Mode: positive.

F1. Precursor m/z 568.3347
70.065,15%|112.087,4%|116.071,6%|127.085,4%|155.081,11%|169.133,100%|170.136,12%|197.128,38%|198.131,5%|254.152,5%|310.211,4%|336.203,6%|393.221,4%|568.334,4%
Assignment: Low-mass fragments fit 169.133 C9H17N2O+, 155.081 C7H11N2O2+, 116.071 C5H10NO2+, 70.065 C4H8N+. Observed at 4.3 min.

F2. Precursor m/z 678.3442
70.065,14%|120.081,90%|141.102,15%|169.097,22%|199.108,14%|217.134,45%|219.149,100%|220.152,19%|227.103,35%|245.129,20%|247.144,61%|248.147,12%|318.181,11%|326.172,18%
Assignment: Low-mass fragments fit 169.097 C8H13N2O2+, 120.081 C8H10N+, 70.065 C4H8N+. Observed at 4.4 min.

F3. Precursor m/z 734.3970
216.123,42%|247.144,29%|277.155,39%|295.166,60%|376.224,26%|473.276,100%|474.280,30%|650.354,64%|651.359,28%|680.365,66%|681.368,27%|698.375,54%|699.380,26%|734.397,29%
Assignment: Neutral losses: 2 H2O to 698.375, 3 H2O to 680.365. Observed at 4.4 min.

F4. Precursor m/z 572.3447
70.065,16% <C4H8N+>|120.081,30% <C8H10N+>|126.054,11% <C6H8NO2+>|169.133,43% <C9H17N2O+>|197.128,34% <C10H17N2O2+>|217.134,32% <C13H17N2O+>|219.149,10% <C13H19N2O+>|245.129,28% <C14H17N2O2+>|279.171,21% <C15H23N2O3+>|376.224,37% <C20H30N3O4+>|377.227,10%|473.276,100% <C25H37N4O5+ (C5H9NO lost)>|474.279,30%|572.344,12% <C30H46N5O6+ precursor>
Assignment: Tentatively CC(C)CC(NC(=O)C(Cc1ccccc1)NC(=O)C1CCCN1C(=O)C1CCCN1C(=O)C(N)C(C)C)C(=O)O or a related isomer (C30H45N5O6, [M+H]+). Likely class: Polypeptides. Observed at 4.5 min.
Structure candidates for C30H45N5O6 [M+H]+, most likely first: CC(C)CC(NC(=O)C(Cc1ccccc1)NC(=O)C1CCCN1C(=O)C1CCCN1C(=O)C(N)C(C)C)C(=O)O: 0.61 | something else: 0.39

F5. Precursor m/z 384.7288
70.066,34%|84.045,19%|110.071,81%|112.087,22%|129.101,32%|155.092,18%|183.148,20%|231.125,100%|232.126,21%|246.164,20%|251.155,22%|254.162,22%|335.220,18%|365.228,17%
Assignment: Low-mass fragments fit 155.092 C6H11N4O+, 112.087 C5H10N3+, 110.071 C5H8N3+, 70.066 C4H8N+. Observed at 4.5 min.

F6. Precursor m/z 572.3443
70.066,12% <C4H8N+>|98.060,9% <C5H8NO+>|120.081,16% <C8H10N+>|126.055,11% <C6H8NO2+>|169.134,43% <C9H17N2O+>|197.128,27% <C10H17N2O2+>|217.133,37% <C13H17N2O+>|245.130,32%|279.170,13% <C15H23N2O3+>|360.193,11%|376.223,35% <C20H30N3O4+>|473.276,100% <C25H37N4O5+ (C5H9NO lost)>|474.281,34%|572.344,10% <C30H46N5O6+ precursor>
Assignment: Tentatively CC(C)CC(NC(=O)C(Cc1ccccc1)NC(=O)C1CCCN1C(=O)C1CCCN1C(=O)C(N)C(C)C)C(=O)O or a related isomer (C30H45N5O6, [M+H]+). Likely class: Polypeptides. Observed at 4.5 min.
Structure candidates for C30H45N5O6 [M+H]+, most likely first: CC(C)CC(NC(=O)C(Cc1ccccc1)NC(=O)C1CCCN1C(=O)C1CCCN1C(=O)C(N)C(C)C)C(=O)O: 0.60 | something else: 0.40

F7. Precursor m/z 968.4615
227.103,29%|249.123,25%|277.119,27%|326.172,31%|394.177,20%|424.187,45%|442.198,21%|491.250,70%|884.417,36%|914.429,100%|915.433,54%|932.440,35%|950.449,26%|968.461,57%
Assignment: Neutral losses: H2O to 950.449, 2 H2O to 932.440, 3 H2O to 914.429. Observed at 4.5 min.

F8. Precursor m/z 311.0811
92.050,23% <C6H6N+ from *c1ccc(N)cc1>|108.044,37% <C6H6NO+>|109.048,4%|127.050,4%|154.061,12% <C6H8N3O2+ from *Nc1cc(OC)nc(OC)n1>|155.069,8%|156.011,39% <C6H6NO2S+ from *S(=O)(=O)c1ccc(N)cc1>|156.077,100% <C6H10N3O2+ from *Nc1cc(OC)nc(OC)n1>|157.081,6%|173.059,10%|218.022,9% <C6H8N3O4S+ from *S(=O)(=O)Nc1cc(OC)nc(OC)n1>|230.083,4%|245.104,11%|311.081,14% <C12H15N4O4S+ precursor>
Assignment: Likely Sulfadimethoxine, COc1cc(NS(=O)(=O)c2ccc(N)cc2)nc(OC)n1 (C12H14N4O4S, [M+H]+). Observed at 4.5 min.
Structure candidates for C12H14N4O4S [M+H]+, most likely first: Sulfadimethoxine, COc1cc(NS(=O)(=O)c2ccc(N)cc2)nc(OC)n1: 0.79 | sulphamoprine, COc1cc(OC)nc(NS(=O)(=O)c2ccc(N)cc2)n1: 0.09 | Sulfadoxine, COc1ncnc(NS(=O)(=O)c2ccc(N)cc2)c1OC: 0.05 | something else: 0.07

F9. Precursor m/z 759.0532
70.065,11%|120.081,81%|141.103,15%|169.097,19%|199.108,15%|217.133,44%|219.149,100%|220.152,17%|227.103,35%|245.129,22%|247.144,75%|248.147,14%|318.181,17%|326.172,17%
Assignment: Low-mass fragments fit 169.097 C8H13N2O2+, 141.103 C7H13N2O+, 120.081 C8H10N+, 70.065 C4H8N+. Observed at 4.6 min.

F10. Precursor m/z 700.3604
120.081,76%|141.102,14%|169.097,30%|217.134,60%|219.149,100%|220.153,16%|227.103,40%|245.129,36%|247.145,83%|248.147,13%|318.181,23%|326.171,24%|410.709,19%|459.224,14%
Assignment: Low-mass fragments fit 169.097 C8H13N2O2+, 141.102 C7H13N2O+, 120.081 C8H10N+. Observed at 4.6 min.

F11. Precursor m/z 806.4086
141.102,12% <C7H13N2O+>|169.097,26% <C8H13N2O2+>|199.108,13% <C9H15N2O3+>|227.103,62% <C10H15N2O4+>|245.129,10% <C14H17N2O2+>|265.155,13% <C14H21N2O3+>|316.166,14% <C17H22N3O3+>|326.171,49%|491.250,83% <C24H35N4O7+>|492.253,26%|542.262,14%|638.318,13% <C33H44N5O8+>|641.329,22%|806.408,100% <C41H56N7O10+ precursor>
Assignment: [M+H]+ of C41H55N7O10; probably CC(N)C(=O)N1CCCC1C(=O)NC(Cc1ccccc1)C(=O)N1CCCC1C(=O)NC(CCC(=O)O)C(=O)NC(C(=O)NC(Cc1ccccc1)C(=O)O)C(C)C or a near isomer. Observed at 4.6 min.
Structure candidates for C41H55N7O10 [M+H]+, most likely first: CC(N)C(=O)N1CCCC1C(=O)NC(Cc1ccccc1)C(=O)N1CCCC1C(=O)NC(CCC(=O)O)C(=O)NC(C(=O)NC(Cc1ccccc1)C(=O)O)C(C)C: 0.74 | something else: 0.26

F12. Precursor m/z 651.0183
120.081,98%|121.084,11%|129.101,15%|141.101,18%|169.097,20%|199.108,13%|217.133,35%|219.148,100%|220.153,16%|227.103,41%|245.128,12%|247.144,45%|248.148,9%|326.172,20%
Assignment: Low-mass fragments fit 169.097 C8H13N2O2+, 120.081 C8H10N+. Observed at 4.6 min.

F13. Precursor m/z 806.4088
120.081,16% <C8H10N+>|141.102,22% <C7H13N2O+>|169.097,42% <C8H13N2O2+>|199.108,21% <C9H15N2O3+>|227.103,97%|245.128,15% <C14H17N2O2+>|265.155,18% <C14H21N2O3+>|316.166,20% <C17H22N3O3+>|326.171,68%|491.250,100% <C24H35N4O7+>|492.253,27%|542.260,15% <C27H36N5O7+>|641.329,26%|806.408,98% <C41H56N7O10+ precursor>
Assignment: [M+H]+ of C41H55N7O10; probably CC(N)C(=O)N1CCCC1C(=O)NC(Cc1ccccc1)C(=O)N1CCCC1C(=O)NC(CCC(=O)O)C(=O)NC(C(=O)NC(Cc1ccccc1)C(=O)O)C(C)C or a near isomer. Observed at 4.6 min.
Structure candidates for C41H55N7O10 [M+H]+, most likely first: CC(N)C(=O)N1CCCC1C(=O)NC(Cc1ccccc1)C(=O)N1CCCC1C(=O)NC(CCC(=O)O)C(=O)NC(C(=O)NC(Cc1ccccc1)C(=O)O)C(C)C: 0.74 | something else: 0.26

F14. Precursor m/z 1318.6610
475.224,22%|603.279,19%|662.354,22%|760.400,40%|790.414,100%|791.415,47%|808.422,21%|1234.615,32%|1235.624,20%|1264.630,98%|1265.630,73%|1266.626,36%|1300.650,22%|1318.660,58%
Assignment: Neutral losses: H2O to 1300.650, 3 H2O to 1264.630. Observed at 4.6 min.

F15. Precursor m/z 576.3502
70.065,24% <C4H8N+>|86.097,49% <C5H12N+>|155.082,31% <C7H11N2O2+>|183.149,49% <C10H19N2O+>|211.144,29% <C11H19N2O2+>|231.170,52% <C11H23N2O3+>|342.203,31%|390.730,65%|391.231,29% <C15H31N6O6+>|404.727,100%|405.228,55% <C23H33O6+>|410.251,22% <C18H32N7O4+>|447.271,33% <C22H35N6O4+>|461.268,20%
Assignment: Best ion formula, uncertain: C28H46N7O6+. The call may need more than this one scan. Observed at 4.7 min.

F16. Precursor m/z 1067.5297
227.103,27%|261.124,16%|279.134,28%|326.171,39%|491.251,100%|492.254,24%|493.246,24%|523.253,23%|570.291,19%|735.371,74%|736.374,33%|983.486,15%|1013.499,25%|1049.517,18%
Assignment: Neutral losses: H2O to 1049.517, 3 H2O to 1013.499. Observed at 4.7 min.

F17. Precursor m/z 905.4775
217.134,16% <C13H17N2O+>|227.103,38% <C10H15N2O4+>|245.129,16% <C14H17N2O2+>|265.154,8% <C14H21N2O3+>|268.166,11% <C13H22N3O3+>|326.172,41%|471.223,14%|491.250,100%|492.254,28%|570.294,17%|735.371,69%|736.374,27%|740.398,14%|905.476,41% <C46H65N8O11+ precursor>
Assignment: [M+H]+ of C46H64N8O11; probably CC(NC(=O)C(N)C(C)C)C(=O)N1CCCC1C(=O)NC(Cc1ccccc1)C(=O)N1CCCC1C(=O)NC(CCC(=O)O)C(=O)NC(C(=O)NC(Cc1ccccc1)C(=O)O)C(C)C or a near isomer. Observed at 4.7 min.
Structure candidates for C46H64N8O11 [M+H]+, most likely first: CC(NC(=O)C(N)C(C)C)C(=O)N1CCCC1C(=O)NC(Cc1ccccc1)C(=O)N1CCCC1C(=O)NC(CCC(=O)O)C(=O)NC(C(=O)NC(Cc1ccccc1)C(=O)O)C(C)C: 0.78 | something else: 0.22

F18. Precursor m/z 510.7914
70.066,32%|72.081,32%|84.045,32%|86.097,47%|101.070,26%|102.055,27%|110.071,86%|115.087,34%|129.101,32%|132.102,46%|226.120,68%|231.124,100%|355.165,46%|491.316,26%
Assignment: Low-mass fragments fit 132.102 C6H14NO2+, 115.087 C5H11N2O+, 110.071 C5H8N3+, 102.055 C4H8NO2+, 101.070 C4H9N2O+, 84.045 C4H6NO+, 72.081 C4H10N+. Observed at 4.8 min.

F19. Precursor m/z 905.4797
221.128,36% <C12H17N2O2+>|226.118,46% <C10H16N3O3+>|251.139,77% <C13H19N2O3+>|269.148,25%|279.134,33%|326.208,41%|355.161,40%|454.230,31%|736.399,98%|736.899,100%|737.400,50%|875.459,25%|875.961,42%|905.478,25% <C46H65N8O11+ precursor>
Assignment: Ion formula C46H65N8O11+; adduct and structure open. Likely class: Carboxylic acids and derivatives. A better scan would help confirm this. Observed at 4.8 min.

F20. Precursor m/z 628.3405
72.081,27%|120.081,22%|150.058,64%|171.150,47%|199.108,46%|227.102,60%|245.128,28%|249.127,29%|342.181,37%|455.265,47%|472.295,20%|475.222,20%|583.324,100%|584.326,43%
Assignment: Low-mass fragments fit 171.150 C9H19N2O+, 120.081 C8H10N+, 72.081 C4H10N+. Observed at 4.8 min.

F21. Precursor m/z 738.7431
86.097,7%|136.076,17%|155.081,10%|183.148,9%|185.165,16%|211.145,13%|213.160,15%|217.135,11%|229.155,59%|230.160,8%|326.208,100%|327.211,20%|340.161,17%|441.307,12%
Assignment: Low-mass fragments fit 136.076 C8H10NO+, 86.097 C5H12N+. Observed at 4.9 min.

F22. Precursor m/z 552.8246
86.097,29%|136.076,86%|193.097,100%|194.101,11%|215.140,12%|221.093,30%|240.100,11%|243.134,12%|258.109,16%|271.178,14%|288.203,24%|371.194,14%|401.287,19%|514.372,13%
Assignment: Low-mass fragments fit 136.076 C8H10NO+, 86.097 C5H12N+. Observed at 4.9 min.

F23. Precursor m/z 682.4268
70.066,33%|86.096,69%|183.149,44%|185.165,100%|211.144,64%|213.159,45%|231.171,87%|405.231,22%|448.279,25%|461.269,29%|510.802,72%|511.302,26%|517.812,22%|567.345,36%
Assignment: Low-mass fragments fit 86.096 C5H12N+, 70.066 C4H8N+. Observed at 4.9 min.

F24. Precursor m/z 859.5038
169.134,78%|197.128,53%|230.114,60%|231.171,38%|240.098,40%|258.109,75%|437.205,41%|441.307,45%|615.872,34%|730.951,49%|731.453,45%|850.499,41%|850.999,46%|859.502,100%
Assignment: Low-mass fragments fit 169.134 C9H17N2O+. Observed at 4.9 min.

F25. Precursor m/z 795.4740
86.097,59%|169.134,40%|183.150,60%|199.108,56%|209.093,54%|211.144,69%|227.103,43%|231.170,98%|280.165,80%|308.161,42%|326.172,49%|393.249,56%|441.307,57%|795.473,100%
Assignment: Low-mass fragments fit 169.134 C9H17N2O+, 86.097 C5H12N+. Observed at 5.0 min.

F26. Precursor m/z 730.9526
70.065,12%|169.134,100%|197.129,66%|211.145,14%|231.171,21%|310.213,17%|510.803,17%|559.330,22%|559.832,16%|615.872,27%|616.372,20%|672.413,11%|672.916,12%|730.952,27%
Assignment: Low-mass fragments fit 169.134 C9H17N2O+, 70.065 C4H8N+. Observed at 5.0 min.

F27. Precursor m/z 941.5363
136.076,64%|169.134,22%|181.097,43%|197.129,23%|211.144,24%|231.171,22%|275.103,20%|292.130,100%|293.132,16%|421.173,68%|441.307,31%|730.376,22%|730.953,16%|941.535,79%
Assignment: Low-mass fragments fit 169.134 C9H17N2O+, 136.076 C8H10NO+. Observed at 5.0 min.

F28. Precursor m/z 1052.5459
217.134,16% <C13H17N2O+>|227.103,37%|245.129,17% <C14H17N2O2+>|326.172,42%|471.225,17%|491.250,100%|492.254,27%|562.303,16%|570.293,19%|735.371,80%|736.374,36%|806.408,22%|887.468,15%|1052.545,54% <C55H74N9O12+ precursor>
Assignment: Tentatively CC(NC(=O)C(NC(=O)C(N)Cc1ccccc1)C(C)C)C(=O)N1CCCC1C(=O)NC(Cc1ccccc1)C(=O)N1CCCC1C(=O)NC(CCC(=O)O)C(=O)NC(C(=O)NC(Cc1ccccc1)C(=O)O)C(C)C or a related isomer (C55H73N9O12, [M+H]+). Observed at 5.1 min.
Structure candidates for C55H73N9O12 [M+H]+, most likely first: CC(NC(=O)C(NC(=O)C(N)Cc1ccccc1)C(C)C)C(=O)N1CCCC1C(=O)NC(Cc1ccccc1)C(=O)N1CCCC1C(=O)NC(CCC(=O)O)C(=O)NC(C(=O)NC(Cc1ccccc1)C(=O)O)C(C)C: 0.67 | something else: 0.33

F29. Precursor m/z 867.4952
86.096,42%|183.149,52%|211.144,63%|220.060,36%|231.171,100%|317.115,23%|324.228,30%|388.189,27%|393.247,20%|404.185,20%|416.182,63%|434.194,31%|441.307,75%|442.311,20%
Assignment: Low-mass fragments fit 86.096 C5H12N+. Observed at 5.2 min.

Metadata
Source given for the study: food metagenome
Instrument: maXis
Study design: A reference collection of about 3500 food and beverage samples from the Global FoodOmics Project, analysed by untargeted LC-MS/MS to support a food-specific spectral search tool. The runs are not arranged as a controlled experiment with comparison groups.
Extract: ethanol
Method: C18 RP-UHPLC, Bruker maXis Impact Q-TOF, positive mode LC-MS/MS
Material: food and beverage
Title: Global Foodomics dataset 3500
Keywords: food
